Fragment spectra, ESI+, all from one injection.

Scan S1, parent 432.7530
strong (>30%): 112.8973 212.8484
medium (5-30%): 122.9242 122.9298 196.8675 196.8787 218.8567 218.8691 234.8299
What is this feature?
Reads as inorganic or metal-containing ion. RT 0.4 min.

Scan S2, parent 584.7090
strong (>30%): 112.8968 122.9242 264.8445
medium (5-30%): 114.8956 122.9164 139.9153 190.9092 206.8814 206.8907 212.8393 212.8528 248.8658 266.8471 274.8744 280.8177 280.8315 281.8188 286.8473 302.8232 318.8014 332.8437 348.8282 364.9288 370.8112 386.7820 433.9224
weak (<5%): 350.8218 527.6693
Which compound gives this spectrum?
Reads as inorganic or metal-containing ion. RT 0.4 min.

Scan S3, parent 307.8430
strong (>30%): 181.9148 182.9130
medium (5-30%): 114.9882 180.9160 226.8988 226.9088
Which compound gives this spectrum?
Reads as inorganic or metal-containing ion. RT 0.4 min.

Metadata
Source given for the study: cover crops
Preparation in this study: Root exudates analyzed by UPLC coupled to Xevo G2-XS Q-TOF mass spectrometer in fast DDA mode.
Material: root exudate
Data set: CoverCrop RootExudates LCMS/MS DDA
Tags: cover crops
